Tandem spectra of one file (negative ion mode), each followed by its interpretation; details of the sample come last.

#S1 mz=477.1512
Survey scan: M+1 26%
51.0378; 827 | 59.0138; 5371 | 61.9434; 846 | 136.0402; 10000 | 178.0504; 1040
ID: Ranked ion formulas (unconfirmed): C22H25N2O10- (score 0.72, explains 78%). If right, neutral C22H26N2O10, [M-H]-. Assuming C22H25N2O10-: fragment formulas: 178.0504 C9H8NO3-, 136.0402 C7H6NO2-, 59.0138 C2H3O2-. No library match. RT 48 s. CE 30.

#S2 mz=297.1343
59.0138; 10000 (C2H3O2-) | 82.8804; 2908 | 85.0299; 3542 (C4H5O2-) | 101.0247; 4129 (C4H5O3-) | 113.0245; 3579 (C5H5O3-) | 163.0619; 6701 (C6H11O5-) | 176.9848; 2627 | 219.0514; 3634 | 237.0617; 3611
ID: Ion formula C15H21O6-; adduct and structure open. A better scan would help confirm this. (p = 0.97) The spectrum may be mixed. RT 47 s. CE 30.

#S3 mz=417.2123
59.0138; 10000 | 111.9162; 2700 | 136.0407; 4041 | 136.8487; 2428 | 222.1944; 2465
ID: Tentative composition C20H33O9-. A better scan would help confirm this. Some main peaks are unassigned, so the spectrum may be mixed. The spectrum may be mixed. RT 48 s. CE 30.

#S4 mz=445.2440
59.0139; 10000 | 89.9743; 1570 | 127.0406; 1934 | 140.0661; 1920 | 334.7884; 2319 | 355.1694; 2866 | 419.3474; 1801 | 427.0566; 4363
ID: Ion formula C22H37O9-; adduct and structure open. This ion alone may not settle the call. Some main peaks are unassigned, so the spectrum may be mixed. The spectrum may be mixed. RT 48 s. CE 30.

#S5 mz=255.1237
51.9319; 2728 | 57.0132; 2990 | 59.0136; 10000 (C2H3O2-) | 83.0148; 2383 (C4H3O2-) | 99.0084; 2859 (C4H3O3-) | 173.1182; 3486 (C9H17O3- (loss of C4H2O2)) | 213.8307; 3093
ID: Tentative composition C13H19O5-. (p = 0.78) The spectrum may be mixed. RT 48 s. CE 30.

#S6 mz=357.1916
59.0137; 10000 (C2H3O2-) | 73.0290; 2009 (C3H5O2-) | 87.0085; 2135 (C3H3O3-) | 130.8349; 1610 | 163.0622; 4177 | 297.1376; 2170
ID: Ion formula C18H29O7-; adduct and structure open. A better scan would help confirm this. (p = 0.95) The spectrum may be mixed. RT 48 s. CE 30.

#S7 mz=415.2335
59.0138; 10000 (C2H3O2-) | 87.0087; 2952 (C3H3O3-) | 99.0092; 6025 (C4H3O3-) | 143.0715; 2144 (C7H11O3-) | 233.1531; 1714 | 378.8679; 1906
ID: Ion formula C21H35O8-; adduct and structure open. A better scan would help confirm this. (p = 0.96) The spectrum may be mixed. RT 48 s. CE 30.

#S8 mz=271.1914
59.0138; 10000 (C2H3O2-) | 173.1199; 1488 | 271.1927; 3062 (C15H27O4- (precursor))
ID: Ion formula C15H27O4-; adduct and structure open. A better scan would help confirm this. (p = 0.98) The spectrum may be mixed. RT 46 s. CE 30.

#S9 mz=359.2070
59.0138; 10000 (C2H3O2-) | 61.9884; 1048 | 89.0244; 1285 (C3H5O3-) | 103.0376; 1045 | 299.0241; 2226 | 342.9633; 4288
ID: Tentative composition C18H31O7-. (p = 0.55) The spectrum may be mixed. RT 48 s. CE 30.

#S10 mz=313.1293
59.0138; 10000 (C2H3O2-) | 148.0736; 2336 | 158.0962; 1949 | 295.2148; 2654
ID: Tentative composition C15H21O7-. A better scan would help confirm this. (p = 0.71) The spectrum may be mixed. RT 48 s. CE 30.

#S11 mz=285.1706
59.0139; 10000 (C2H3O2-) | 87.0087; 1279 (C3H3O3-) | 256.9092; 721
ID: Tentative composition C15H25O5-. (p = 0.69) The spectrum may be mixed. RT 48 s. CE 30.

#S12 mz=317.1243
59.0138; 10000 (C2H3O2-) | 99.0458; 1083 (C5H7O2-) | 141.0168; 1100 | 174.1079; 925 | 225.0082; 2771 | 284.9749; 4690 | 298.9905; 1508
ID: Ion formula C14H21O8-; adduct and structure open. A better scan would help confirm this. (p = 0.93) The spectrum may be mixed. RT 46 s. CE 30.

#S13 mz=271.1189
59.0138; 10000 (C2H3O2-) | 76.0600; 1556 | 79.9241; 1544
ID: Ion formula C13H19O6-; adduct and structure open. A better scan would help confirm this. (p = 0.96) The spectrum may be mixed. RT 48 s. CE 30.

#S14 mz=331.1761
59.0138; 10000 (C2H3O2-) | 89.0247; 748 (C3H5O3-) | 120.1204; 583 | 267.8236; 764 | 271.1921; 1514
ID: Tentative composition C16H27O7-. (p = 0.76) The spectrum may be mixed. RT 48 s. CE 30.

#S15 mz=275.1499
59.0138; 10000 (C2H3O2-) | 113.0602; 2219 (C6H9O2-)
ID: Ion C13H23O6-, likely [M-H]- of C13H24O6; structure open. (p = 0.79) The spectrum may be mixed. RT 48 s. CE 30.

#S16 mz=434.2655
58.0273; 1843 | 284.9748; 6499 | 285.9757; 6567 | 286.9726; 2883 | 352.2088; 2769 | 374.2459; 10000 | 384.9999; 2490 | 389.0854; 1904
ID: Tentative composition C23H36N3O5-. A better scan would help confirm this. Some main peaks are unassigned, so the spectrum may be mixed. The spectrum may be mixed. RT 47 s. CE 30.

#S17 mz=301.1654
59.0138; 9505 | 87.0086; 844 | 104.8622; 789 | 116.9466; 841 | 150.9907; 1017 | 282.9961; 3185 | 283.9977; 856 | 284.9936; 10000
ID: Tentative composition C15H25O6-. The spectrum may be mixed. RT 48 s. CE 30.

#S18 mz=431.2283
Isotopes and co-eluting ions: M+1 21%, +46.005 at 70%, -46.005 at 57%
59.0139; 10000 (C2H3O2-) | 112.9856; 3828 | 207.7650; 2491 | 335.6962; 3118
ID: Ion formula C21H35O9-; adduct and structure open. A better scan would help confirm this. (p = 0.98). RT 48 s. CE 30.

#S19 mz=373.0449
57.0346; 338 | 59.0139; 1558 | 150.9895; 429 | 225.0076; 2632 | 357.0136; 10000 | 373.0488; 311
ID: Ranked ion formulas (unconfirmed): C15H18ClN2O3S2- (score 0.20, explains 79%). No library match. RT 47 s. CE 30.

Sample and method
Organism or sample type: Caenorhabditis elegans
MS platform: Thermo Orbitrap ID-X Tribrid
Sample: method: negative mode lipidomics, C18; genotype: wild type; time: day 1 adult; medium: NGM plates with OP50, 51 mM NaCl; material: whole worms (day 1 adults); sample source: C.Elegans tissue
Dataset: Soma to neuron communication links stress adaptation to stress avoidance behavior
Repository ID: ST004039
